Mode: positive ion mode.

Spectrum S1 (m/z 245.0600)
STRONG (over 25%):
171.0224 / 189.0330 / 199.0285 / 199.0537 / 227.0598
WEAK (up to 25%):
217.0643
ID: Neutral losses: CO to 217.0643, CH2O2 to 199.0537. It comes off at 4539 s.

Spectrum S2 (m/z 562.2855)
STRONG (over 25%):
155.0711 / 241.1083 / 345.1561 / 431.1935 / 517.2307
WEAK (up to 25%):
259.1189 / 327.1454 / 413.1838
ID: Formula candidates: C26H44NO12+ (82% of fragment height). Neutral losses: C2H7N to 517.2307. By mass alone: 155.0711 C8H11O3+. It comes off at 4547 s.

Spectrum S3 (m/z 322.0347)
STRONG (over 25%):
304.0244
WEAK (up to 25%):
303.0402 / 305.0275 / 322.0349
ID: Formula candidates: C15H13FNO2S2+ (89% of fragment height); C12H13NNaO6S+ (72% of fragment height). If right, neutral C15H12FNO2S2, [M+H]+. Neutral losses: H2O to 304.0244. It comes off at 4566 s.

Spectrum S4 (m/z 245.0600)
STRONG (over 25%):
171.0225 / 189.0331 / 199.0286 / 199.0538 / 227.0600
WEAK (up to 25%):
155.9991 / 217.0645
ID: Neutral losses: CO to 217.0645, CH2O2 to 199.0538. It comes off at 4570 s.

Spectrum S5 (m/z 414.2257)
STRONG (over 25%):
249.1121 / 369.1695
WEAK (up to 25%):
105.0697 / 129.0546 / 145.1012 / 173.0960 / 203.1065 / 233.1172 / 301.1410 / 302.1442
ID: Formula candidates: C17H37NO8P+ (90% of fragment height). Neutral losses: C2H7N to 369.1695. By mass alone: 145.1012 C11H13+, 105.0697 C8H9+. It comes off at 4703 s.

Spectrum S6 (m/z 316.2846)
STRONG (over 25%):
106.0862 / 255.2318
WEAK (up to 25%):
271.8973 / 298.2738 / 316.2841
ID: Fragment formulas: 255.2318 C16H31O2+, 106.0862 C4H12NO2+. [M+H]+ of C18H37NO3; a weak lead is N,N-bis(2-hydroxyethyl)tetradecanamide, CCCCCCCCCCCCCC(=O)N(CCO)CCO or something close to it. Likely class: Fatty Acyls. It comes off at 4760 s.
Candidates for C18H37NO3 [M+H]+, with the chance of each: N,N-bis(2-hydroxyethyl)tetradecanamide, CCCCCCCCCCCCCC(=O)N(CCO)CCO: 42%; something else: 58%

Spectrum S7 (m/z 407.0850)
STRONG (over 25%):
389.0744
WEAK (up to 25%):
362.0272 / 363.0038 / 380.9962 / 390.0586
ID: Formula candidates: C19H16N2NaO7+ (79% of fragment height); C21H15N2O7+ (79% of fragment height); C16H15N4O9+ (79% of fragment height). Neutral losses: NH3 to 390.0586, H2O to 389.0744, C2H7N to 362.0272. It comes off at 4790 s.

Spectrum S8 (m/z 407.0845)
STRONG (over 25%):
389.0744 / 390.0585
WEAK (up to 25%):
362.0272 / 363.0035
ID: Formula candidates: C19H16N2NaO7+ (85% of fragment height); C16H15N4O9+ (85% of fragment height); C21H15N2O7+ (85% of fragment height). Neutral losses: NH3 to 390.0585, H2O to 389.0744, C2H7N to 362.0272. It comes off at 4821 s.

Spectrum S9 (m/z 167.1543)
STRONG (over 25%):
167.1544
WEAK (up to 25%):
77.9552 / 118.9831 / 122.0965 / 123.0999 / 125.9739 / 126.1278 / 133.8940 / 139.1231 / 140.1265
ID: Main product ions: 139.1231 C8H15N2+, 126.1278 C8H16N+, 122.0965 C8H12N+. Ion formula probably C10H19N2+. It comes off at 4825 s.

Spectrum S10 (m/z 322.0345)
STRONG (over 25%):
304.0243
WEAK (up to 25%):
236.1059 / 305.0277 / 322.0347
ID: Formula candidates: C9H12N3O8S+ (67% of fragment height). Neutral losses: H2O to 304.0243. It comes off at 4853 s.

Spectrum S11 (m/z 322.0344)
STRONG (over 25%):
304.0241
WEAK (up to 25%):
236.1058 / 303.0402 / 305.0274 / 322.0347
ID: Formula candidates: C9H12N3O8S+ (69% of fragment height). Neutral losses: H2O to 304.0241. It comes off at 4899 s.

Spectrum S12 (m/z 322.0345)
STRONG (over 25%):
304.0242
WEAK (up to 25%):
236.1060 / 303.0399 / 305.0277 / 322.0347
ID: Formula candidates: C9H12N3O8S+ (67% of fragment height). Neutral losses: H2O to 304.0242. It comes off at 4930 s.

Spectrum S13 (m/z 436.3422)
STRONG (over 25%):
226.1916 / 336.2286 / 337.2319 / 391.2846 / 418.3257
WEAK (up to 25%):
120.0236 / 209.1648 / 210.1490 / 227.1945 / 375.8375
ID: Neutral losses: C2H7N to 391.2846. It comes off at 5034 s.

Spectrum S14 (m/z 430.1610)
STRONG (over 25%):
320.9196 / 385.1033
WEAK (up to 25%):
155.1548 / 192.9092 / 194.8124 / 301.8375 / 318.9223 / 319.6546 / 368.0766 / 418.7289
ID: Neutral losses: C2H7N to 385.1033. By mass alone: 155.1548 C9H19N2+. It comes off at 5273 s.

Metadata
Source given for the study: environmental samples
Acquired on: LTQ Orbitrap Velos Pro
Time: day 28
Material: stream water
Setting: Alex Branch stream
Health: hydraulic fracturing impacted
Microcosm type: biotic
Treatment: DBNPA biocide
Study: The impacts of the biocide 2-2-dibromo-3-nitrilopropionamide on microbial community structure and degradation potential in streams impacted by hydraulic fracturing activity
